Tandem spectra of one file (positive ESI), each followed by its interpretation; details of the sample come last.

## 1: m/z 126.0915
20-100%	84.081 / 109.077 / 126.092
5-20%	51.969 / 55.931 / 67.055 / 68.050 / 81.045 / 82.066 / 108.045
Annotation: Ion formula probably C7H12NO+. The spectrum may be mixed. Eluted at 22.0 min. CE 35.
Peak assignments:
  67.055: C5H7+ loss of C2H5NO
  68.050: C4H6N+ loss of C3H6O
  82.066: C5H8N+ loss of C2H4O
  84.081: C5H10N+ loss of C2H2O
  126.092: precursor

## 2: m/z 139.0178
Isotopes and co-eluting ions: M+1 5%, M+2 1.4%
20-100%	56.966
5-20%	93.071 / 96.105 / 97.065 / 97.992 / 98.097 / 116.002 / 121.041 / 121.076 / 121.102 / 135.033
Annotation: Reads as calcium adduct ion (CaC4H7N2O+). Eluted at 22.0 min. CE 35.

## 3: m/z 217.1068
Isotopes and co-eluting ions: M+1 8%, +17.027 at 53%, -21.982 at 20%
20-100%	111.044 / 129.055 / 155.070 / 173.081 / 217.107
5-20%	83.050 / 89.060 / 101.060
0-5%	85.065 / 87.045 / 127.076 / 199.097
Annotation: Tentatively Lactone G (AA-DEG), O=C1CCCCC(=O)OCCOCCO1 (C10H16O5, [M+H]+). Eluted at 22.0 min. CE 35.
Structure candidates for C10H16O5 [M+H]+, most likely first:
  Lactone G (AA-DEG), O=C1CCCCC(=O)OCCOCCO1 0.62
  something else 0.38
Peak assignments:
  83.050: C5H7O+
  89.060: C4H9O2+
  101.060: C5H9O2+
  111.044: C6H7O2+
  129.055: C6H9O3+ loss of C4H8O2
  155.070: C8H11O3+ loss of C2H6O2
  173.081: C8H13O4+ loss of C2H4O
  217.107: precursor

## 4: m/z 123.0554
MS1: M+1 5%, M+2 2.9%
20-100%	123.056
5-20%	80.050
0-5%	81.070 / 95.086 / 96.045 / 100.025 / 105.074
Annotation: Tentatively Nicotinamide, NC(=O)c1cccnc1 or a related isomer (C6H6N2O, [M+H]+). Class: Pyridines and derivatives. Eluted at 22.1 min. CE 35.
Structure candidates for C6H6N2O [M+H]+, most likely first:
  Nicotinamide, NC(=O)c1cccnc1 0.44
  Isonicotinamide, NC(=O)c1ccncc1 0.05
  something else 0.51
Peak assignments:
  80.050: C5H6N+ loss of HNCO
  96.045: C5H6NO+ loss of HCN
  123.056: precursor

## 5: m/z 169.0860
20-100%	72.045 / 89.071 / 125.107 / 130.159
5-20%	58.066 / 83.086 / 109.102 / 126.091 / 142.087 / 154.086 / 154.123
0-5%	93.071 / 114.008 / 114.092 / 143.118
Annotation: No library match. Formula: undetermined. Small ions: 89.071 C3H9N2O+, 83.086 C6H11+, 58.066 C3H8N+. The spectrum may be mixed. Eluted at 22.1 min. CE 35.

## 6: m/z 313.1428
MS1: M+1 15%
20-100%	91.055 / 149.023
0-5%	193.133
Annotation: Likely Benzyl butyl phthalate, CCCCOC(=O)c1ccccc1C(=O)OCc1ccccc1 or a close isomer (C19H20O4, [M+H]+). Class: Benzene and substituted derivatives. Eluted at 22.1 min. CE 35.
Structure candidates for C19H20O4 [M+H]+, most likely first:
  Benzyl butyl phthalate, CCCCOC(=O)c1ccccc1C(=O)OCc1ccccc1 0.86
  something else 0.14
Peak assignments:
  91.055: C7H7+
  149.023: C8H5O3+

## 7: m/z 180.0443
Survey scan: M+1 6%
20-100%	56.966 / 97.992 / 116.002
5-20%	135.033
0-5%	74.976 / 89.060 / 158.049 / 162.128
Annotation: Reads as calcium adduct ion (CaC6H10N3O+). Eluted at 22.1 min. CE 35.

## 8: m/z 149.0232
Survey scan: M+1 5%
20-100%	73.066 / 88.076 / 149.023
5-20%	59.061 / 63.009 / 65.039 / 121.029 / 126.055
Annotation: Composition C8H5O3+; not identified further. Possibly formed in the source. Eluted at 22.1 min. CE 35.

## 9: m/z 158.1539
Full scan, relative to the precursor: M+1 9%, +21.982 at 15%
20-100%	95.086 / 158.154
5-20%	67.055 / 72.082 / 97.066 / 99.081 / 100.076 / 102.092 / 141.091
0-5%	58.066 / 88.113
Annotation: Ion C9H20NO+, likely [M+H]+ of C9H19NO; structure open. Eluted at 22.2 min. CE 35.
Peak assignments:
  58.066: C3H8N+
  67.055: C5H7+ loss of C4H13NO
  72.082: C4H10N+ loss of C5H10O
  88.113: C5H14N+ loss of C4H6O
  95.086: C7H11+ loss of C2H9NO
  99.081: C6H11O+ loss of C3H9N
  100.076: C5H10NO+ loss of C4H10
  102.092: C5H12NO+ loss of C4H8
  158.154: precursor

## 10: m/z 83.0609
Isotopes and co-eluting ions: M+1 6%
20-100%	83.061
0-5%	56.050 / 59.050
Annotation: Tentatively Fomepizole, Cc1cn[nH]c1 (C4H6N2, [M+H]+). Class: Azoles. Eluted at 22.2 min. CE 35.
Structure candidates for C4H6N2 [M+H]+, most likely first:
  Fomepizole, Cc1cn[nH]c1 0.55
  4-methylimidazole, Cc1cnc[nH]1 0.07
  1-Methylimidazole, Cn1ccnc1 0.04
  something else 0.34
Peak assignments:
  56.050: C3H6N+ loss of HCN
  83.061: precursor

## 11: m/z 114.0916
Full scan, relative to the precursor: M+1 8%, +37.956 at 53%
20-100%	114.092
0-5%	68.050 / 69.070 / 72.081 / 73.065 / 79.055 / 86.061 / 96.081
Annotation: Tentatively Caprolactam, OC1=NCCCCC1 (C6H11NO, [M+H]+). Eluted at 22.2 min. CE 35.
Structure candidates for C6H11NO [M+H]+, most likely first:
  Caprolactam, OC1=NCCCCC1 0.70
  something else 0.30
Peak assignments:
  68.050: C4H6N+ loss of C2H6O
  69.070: C5H9+ loss of CH3NO
  72.081: C4H10N+ loss of C2H2O
  73.065: C4H9O+ loss of C2H3N
  79.055: C6H7+ loss of H2O + NH3
  86.061: C4H8NO+ loss of C2H4
  96.081: C6H10N+ loss of H2O
  114.092: precursor

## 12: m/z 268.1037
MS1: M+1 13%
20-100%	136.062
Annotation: Composition C10H14N5O4+; not identified further. Eluted at 22.2 min. CE 35.
Structure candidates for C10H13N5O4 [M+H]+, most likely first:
  Adenosine, Nc1ncnc2c1ncn2C1OC(CO)C(O)C1O 0.27
  something else 0.73
Peak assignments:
  136.062: C5H6N5+

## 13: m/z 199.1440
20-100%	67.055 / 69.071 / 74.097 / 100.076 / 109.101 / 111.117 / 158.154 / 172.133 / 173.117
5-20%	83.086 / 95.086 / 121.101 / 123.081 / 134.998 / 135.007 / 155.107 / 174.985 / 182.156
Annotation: Composition C10H19N2O2+; not identified further. The spectrum may be mixed. Eluted at 22.4 min. CE 35.
Peak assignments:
  67.055: C5H7+
  69.071: C5H9+
  74.097: C4H12N+
  83.086: C6H11+
  95.086: C7H11+
  100.076: C5H10NO+ loss of C5H9NO
  109.101: C8H13+ loss of C2H6N2O2
  111.117: C8H15+ loss of C2H4N2O2
  121.101: C9H13+ loss of CH6N2O2
  123.081: C8H11O+ loss of C2H8N2O
  155.107: C9H15O2+ loss of CH4N2
  172.133: C9H18NO2+ loss of HCN

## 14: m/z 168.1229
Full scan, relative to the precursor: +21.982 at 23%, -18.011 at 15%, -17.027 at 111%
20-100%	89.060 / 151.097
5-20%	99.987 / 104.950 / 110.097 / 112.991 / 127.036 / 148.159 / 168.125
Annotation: Ion formula probably C6H18NO4+. Eluted at 22.4 min. CE 35.
Structure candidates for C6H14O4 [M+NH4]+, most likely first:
  Triethylene glycol, OCCOCCOCCO 0.46
  something else 0.54
Peak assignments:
  89.060: C4H9O2+ loss of C2H9NO2
  151.097: C6H15O4+ loss of NH3
  168.125: precursor

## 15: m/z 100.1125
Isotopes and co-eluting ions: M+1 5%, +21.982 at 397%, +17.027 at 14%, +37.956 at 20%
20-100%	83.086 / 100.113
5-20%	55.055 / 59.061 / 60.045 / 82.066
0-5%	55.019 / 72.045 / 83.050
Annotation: Composition C6H14N+; not identified further. Class: Organonitrogen compounds. This scan alone may not settle the call. Eluted at 22.4 min. CE 35.
Peak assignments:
  55.055: C4H7+ loss of C2H7N
  83.086: C6H11+ loss of NH3
  100.113: precursor

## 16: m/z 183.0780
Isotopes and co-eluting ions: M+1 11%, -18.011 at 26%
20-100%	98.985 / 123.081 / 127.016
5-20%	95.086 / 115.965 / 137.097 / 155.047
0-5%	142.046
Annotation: Tentatively Triethyl phosphate, CCOP(=O)(OCC)OCC (C6H15O4P, [M+H]+). Class: Organic phosphoric acids and derivatives. Eluted at 22.5 min. CE 35.
Structure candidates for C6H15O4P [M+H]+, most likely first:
  Triethyl phosphate, CCOP(=O)(OCC)OCC 0.56
  something else 0.44
Peak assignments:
  98.985: H4O4P+ loss of C6H12
  127.016: C2H8O4P+ loss of C4H8
  155.047: C4H12O4P+ loss of C2H4

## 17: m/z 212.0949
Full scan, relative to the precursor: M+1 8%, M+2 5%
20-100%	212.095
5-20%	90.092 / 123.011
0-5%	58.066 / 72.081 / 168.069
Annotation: Composition C7H18NO4S+; not identified further. Class: Organic sulfonic acids and derivatives. Eluted at 22.5 min. CE 35.
Structure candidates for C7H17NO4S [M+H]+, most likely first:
  C[N+](C)(CCO)CCCS(=O)(=O)[O-] 0.30
  something else 0.70
Peak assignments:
  58.066: C3H8N+
  72.081: C4H10N+
  90.092: C4H12NO+
  123.011: C3H7O3S+ loss of C4H11NO
  168.069: C5H14NO3S+ loss of C2H4O
  212.095: precursor

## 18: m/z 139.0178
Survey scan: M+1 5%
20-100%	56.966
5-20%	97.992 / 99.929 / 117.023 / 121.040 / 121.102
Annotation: Reads as calcium adduct ion (CaC4H7N2O+). Eluted at 22.5 min. CE 35.

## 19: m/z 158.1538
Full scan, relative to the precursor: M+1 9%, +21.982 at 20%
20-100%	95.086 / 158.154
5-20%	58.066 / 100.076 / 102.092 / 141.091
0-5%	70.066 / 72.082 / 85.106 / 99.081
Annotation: Ion C9H20NO+, likely [M+H]+ of C9H19NO; structure open. Eluted at 22.6 min. CE 35.
Peak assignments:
  58.066: C3H8N+
  72.082: C4H10N+ loss of C5H10O
  95.086: C7H11+ loss of C2H9NO
  99.081: C6H11O+ loss of C3H9N
  100.076: C5H10NO+ loss of C4H10
  102.092: C5H12NO+ loss of C4H8
  158.154: precursor

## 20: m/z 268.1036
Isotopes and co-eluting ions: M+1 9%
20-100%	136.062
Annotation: Ion C10H14N5O4+, likely [M+H]+ of C10H13N5O4; structure open. Eluted at 22.6 min. CE 35.
Structure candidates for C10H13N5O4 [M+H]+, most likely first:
  Adenosine, Nc1ncnc2c1ncn2C1OC(CO)C(O)C1O 0.15
  2-(hydroxymethyl)-5-(2-imino-1H-purin-9-yl)oxolane-3,4-diol, N=c1nc2c(c[nH]1)ncn2C1OC(CO)C(O)C1O 0.04
  Nc1nncc2c1ncn2C1OC(CO)C(O)C1O 0.03
  something else 0.78
Peak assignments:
  136.062: C5H6N5+

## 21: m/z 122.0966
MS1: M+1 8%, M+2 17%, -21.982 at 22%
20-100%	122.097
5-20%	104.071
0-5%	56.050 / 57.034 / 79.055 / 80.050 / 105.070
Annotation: Composition C8H12N+; not identified further. Eluted at 22.6 min. CE 35.

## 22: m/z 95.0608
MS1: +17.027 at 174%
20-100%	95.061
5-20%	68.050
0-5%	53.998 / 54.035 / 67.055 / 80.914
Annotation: Ion C5H7N2+, likely [M+H]+ of C5H6N2; structure open. Eluted at 22.7 min. CE 35.
Structure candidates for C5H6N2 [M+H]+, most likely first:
  2-methylpyrazine, Cc1cnccn1 0.12
  1-Vinylimidazole, C=Cn1ccnc1 0.07
  something else 0.81
Peak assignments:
  54.035: C3H4N+ loss of C2H3N
  68.050: C4H6N+ loss of HCN
  95.061: precursor

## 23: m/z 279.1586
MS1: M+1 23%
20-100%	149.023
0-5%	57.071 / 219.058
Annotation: Likely Dibutyl phthalate, CCCCOC(=O)c1ccccc1C(=O)OCCCC or a close isomer (C16H22O4, [M+H]+). Class: Benzene and substituted derivatives. Eluted at 22.7 min. CE 35.
Structure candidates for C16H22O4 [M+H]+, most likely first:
  Dibutyl phthalate, CCCCOC(=O)c1ccccc1C(=O)OCCCC 0.82
  Diisobutyl phthalate, CC(C)COC(=O)c1ccccc1C(=O)OCC(C)C 0.06
  something else 0.12
Peak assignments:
  149.023: C8H5O3+

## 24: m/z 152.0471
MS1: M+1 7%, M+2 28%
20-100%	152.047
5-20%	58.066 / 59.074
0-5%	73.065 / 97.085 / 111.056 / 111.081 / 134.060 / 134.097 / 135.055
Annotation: Tentatively Caprolactam, OC1=NCCCCC1 (C6H11NO, [M+K]+). This ion alone may not settle the call. Eluted at 22.7 min. CE 35.
Peak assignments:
  58.066: C3H8N+ loss of C3H3KO
  73.065: C4H9O+ loss of C2H2KN
  152.047: precursor

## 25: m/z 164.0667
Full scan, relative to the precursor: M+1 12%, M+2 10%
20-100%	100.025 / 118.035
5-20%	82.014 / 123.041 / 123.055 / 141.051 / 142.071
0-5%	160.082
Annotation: Reads as magnesium adduct ion (MgC6H10N3O+). Eluted at 22.7 min. CE 35.

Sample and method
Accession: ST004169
